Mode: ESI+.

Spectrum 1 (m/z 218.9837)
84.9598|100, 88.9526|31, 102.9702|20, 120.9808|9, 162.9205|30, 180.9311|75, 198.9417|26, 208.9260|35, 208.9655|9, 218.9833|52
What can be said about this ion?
Reads as inorganic or metal-containing ion. Retention time: 0.6 min.

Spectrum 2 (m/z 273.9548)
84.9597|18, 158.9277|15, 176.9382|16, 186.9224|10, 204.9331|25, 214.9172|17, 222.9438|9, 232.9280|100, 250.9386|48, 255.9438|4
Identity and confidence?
Reads as inorganic or metal-containing ion. Retention time: 0.6 min.

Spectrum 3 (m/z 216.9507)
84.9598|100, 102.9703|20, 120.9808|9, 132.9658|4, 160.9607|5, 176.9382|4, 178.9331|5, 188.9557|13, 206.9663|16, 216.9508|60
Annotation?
Reads as inorganic or metal-containing ion. Retention time: 0.6 min.

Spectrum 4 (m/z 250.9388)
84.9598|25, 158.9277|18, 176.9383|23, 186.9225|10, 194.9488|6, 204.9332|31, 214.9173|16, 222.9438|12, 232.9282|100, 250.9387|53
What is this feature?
Reads as inorganic or metal-containing ion. Retention time: 0.6 min.

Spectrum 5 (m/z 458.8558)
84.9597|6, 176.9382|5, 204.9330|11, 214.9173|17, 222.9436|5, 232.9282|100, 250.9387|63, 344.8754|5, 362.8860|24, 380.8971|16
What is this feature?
Reads as inorganic or metal-containing ion. Retention time: 0.6 min.

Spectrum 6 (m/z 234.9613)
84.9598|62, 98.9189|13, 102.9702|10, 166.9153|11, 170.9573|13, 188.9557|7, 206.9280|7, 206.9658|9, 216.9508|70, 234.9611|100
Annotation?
Reads as inorganic or metal-containing ion. Retention time: 0.6 min.

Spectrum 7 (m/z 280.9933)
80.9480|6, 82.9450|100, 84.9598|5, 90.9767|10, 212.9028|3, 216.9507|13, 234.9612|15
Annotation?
Reads as inorganic or metal-containing ion. Retention time: 0.6 min.

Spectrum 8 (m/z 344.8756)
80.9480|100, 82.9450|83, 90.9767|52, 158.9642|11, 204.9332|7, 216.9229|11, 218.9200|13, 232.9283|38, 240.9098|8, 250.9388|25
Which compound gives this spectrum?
Reads as inorganic or metal-containing ion. Retention time: 0.6 min.

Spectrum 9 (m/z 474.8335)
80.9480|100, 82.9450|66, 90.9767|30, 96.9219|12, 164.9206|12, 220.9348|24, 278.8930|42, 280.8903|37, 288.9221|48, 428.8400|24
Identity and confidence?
Reads as inorganic or metal-containing ion. Retention time: 0.6 min.

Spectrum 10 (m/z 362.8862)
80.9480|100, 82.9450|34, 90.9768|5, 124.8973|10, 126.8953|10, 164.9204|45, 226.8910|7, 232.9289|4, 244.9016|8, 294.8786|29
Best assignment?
Reads as inorganic or metal-containing ion. Retention time: 0.6 min.

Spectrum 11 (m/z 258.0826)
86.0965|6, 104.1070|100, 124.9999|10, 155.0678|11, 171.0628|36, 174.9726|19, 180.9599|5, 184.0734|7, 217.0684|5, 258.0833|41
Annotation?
No confident formula. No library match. Retention time: 0.6 min.

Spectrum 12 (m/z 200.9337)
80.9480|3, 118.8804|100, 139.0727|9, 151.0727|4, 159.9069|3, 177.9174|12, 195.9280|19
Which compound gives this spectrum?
Reads as inorganic or metal-containing ion. Retention time: 0.7 min.

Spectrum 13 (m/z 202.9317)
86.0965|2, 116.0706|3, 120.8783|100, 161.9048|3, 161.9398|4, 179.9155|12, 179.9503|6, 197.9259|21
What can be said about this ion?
Reads as inorganic or metal-containing ion. Retention time: 0.7 min.

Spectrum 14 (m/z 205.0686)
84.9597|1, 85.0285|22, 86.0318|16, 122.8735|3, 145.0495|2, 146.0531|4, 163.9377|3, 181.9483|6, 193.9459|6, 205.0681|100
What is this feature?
Ion formula probably C6H14NaO6+. A better scan would help confirm this. Retention time: 0.7 min.

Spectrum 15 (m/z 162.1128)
84.0445|10 (C4H6NO+ (C3H10O2 lost)), 84.9598|28, 85.0285|4 (C4H5O2+ (C3H11NO lost)), 102.0549|4 (C4H8NO2+ (C3H8O lost)), 102.0913|7 (C5H12NO+ (C2H4O2 lost)), 102.9703|6, 103.0389|23 (C4H7O3+ (C3H9N lost)), 116.0706|8 (C5H10NO2+ (C2H6O lost)), 120.8783|12, 162.1125|100 (C7H16NO3+ (precursor))
Which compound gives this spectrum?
Ion formula probably C7H16NO3+. Retention time: 0.7 min.

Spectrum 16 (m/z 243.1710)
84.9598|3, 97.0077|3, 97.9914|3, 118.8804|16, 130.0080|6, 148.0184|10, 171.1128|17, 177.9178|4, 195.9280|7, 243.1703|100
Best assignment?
Low-mass fragments fit 171.1128 C8H15N2O2+. No confident formula. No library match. Retention time: 0.7 min.

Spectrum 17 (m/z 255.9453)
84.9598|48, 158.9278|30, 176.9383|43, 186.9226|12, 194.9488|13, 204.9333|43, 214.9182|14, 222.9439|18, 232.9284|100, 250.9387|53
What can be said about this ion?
Reads as inorganic or metal-containing ion. Retention time: 0.7 min.

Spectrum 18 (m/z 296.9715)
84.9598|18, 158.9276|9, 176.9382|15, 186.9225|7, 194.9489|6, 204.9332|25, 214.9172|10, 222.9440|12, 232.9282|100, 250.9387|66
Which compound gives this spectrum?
Reads as inorganic or metal-containing ion. Retention time: 0.8 min.

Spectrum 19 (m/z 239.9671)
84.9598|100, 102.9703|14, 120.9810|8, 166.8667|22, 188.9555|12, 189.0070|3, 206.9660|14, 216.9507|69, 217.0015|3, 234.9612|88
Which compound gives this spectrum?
Reads as inorganic or metal-containing ion. Retention time: 0.8 min.

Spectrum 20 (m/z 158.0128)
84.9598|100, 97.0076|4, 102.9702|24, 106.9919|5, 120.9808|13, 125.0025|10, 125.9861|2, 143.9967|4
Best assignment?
Reads as calcium adduct ion (CaC4H8NO3+). Retention time: 0.8 min.

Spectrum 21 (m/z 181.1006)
84.9598|100, 96.9952|12, 102.9703|26, 120.9809|13, 145.0792|22 (C6H13N2S+ (2 H2O lost)), 146.0631|95 (C6H12NOS+ (H2O + NH3 lost)), 162.9735|10, 163.1115|10, 164.0737|84 (C6H14NO2S+ (NH3 lost)), 181.1008|22 (C6H17N2O2S+ (precursor))
Annotation?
Ion C6H17N2O2S+, likely [M+H]+ of C6H16N2O2S; structure open. A better scan would help confirm this. Retention time: 0.8 min.

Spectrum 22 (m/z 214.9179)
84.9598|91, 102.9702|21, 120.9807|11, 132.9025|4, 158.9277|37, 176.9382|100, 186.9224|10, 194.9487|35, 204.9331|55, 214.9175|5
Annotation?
Reads as inorganic or metal-containing ion. Retention time: 0.8 min.

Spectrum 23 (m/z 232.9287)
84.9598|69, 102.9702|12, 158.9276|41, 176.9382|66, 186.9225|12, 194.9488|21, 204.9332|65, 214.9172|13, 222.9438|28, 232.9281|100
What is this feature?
Reads as inorganic or metal-containing ion. Retention time: 0.9 min.

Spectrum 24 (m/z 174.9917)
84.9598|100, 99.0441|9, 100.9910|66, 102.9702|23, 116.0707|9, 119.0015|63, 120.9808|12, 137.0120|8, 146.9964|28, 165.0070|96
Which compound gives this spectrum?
Reads as calcium adduct ion (CaC4H7O5+). Retention time: 0.9 min.

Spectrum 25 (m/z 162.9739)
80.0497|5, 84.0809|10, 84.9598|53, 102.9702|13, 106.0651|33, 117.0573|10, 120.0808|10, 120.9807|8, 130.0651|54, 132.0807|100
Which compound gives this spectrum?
Reads as inorganic or metal-containing ion. A better scan would help confirm this. Retention time: 0.9 min.

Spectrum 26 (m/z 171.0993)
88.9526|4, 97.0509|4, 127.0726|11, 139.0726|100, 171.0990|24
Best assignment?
Likely 2-N-(methoxymethyl)-1,3,5-triazine-2,4,6-triamine, COCNc1nc(N)nc(N)n1 (C5H10N6O, [M+H]+). Class: Triazines. Retention time: 0.9 min.
Ranked candidates for C5H10N6O [M+H]+: 2-N-(methoxymethyl)-1,3,5-triazine-2,4,6-triamine, COCNc1nc(N)nc(N)n1 (71%) | other (29%)

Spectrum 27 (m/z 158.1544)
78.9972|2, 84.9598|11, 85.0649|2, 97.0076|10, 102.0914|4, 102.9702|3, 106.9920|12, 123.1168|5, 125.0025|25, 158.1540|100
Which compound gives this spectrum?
Ion formula probably C9H20NO+. A better scan would help confirm this. Retention time: 0.9 min.

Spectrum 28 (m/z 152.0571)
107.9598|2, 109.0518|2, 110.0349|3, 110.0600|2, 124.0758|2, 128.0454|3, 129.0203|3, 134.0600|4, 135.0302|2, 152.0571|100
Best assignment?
Ion formula C5H6N5O+; adduct and structure open. Retention time: 0.9 min.

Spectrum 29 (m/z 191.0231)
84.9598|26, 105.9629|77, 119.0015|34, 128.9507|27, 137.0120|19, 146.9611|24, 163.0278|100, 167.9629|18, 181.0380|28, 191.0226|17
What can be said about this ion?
Reads as metal adduct ion. Retention time: 0.9 min.

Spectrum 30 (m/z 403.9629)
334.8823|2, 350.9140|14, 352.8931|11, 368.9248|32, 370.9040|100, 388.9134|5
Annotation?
Reads as inorganic or metal-containing ion. Retention time: 0.9 min.

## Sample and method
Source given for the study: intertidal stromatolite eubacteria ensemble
Instrument: Q Exactive
Preparation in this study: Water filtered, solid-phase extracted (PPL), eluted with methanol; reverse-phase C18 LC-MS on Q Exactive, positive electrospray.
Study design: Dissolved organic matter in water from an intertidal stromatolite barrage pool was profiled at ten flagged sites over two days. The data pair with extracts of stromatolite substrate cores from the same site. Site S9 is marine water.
This injection: site: S1; material: pool water (dissolved organic matter); setting: stromatolite barrage pool; method: C18 reverse phase, positive ESI, Q Exactive
Study: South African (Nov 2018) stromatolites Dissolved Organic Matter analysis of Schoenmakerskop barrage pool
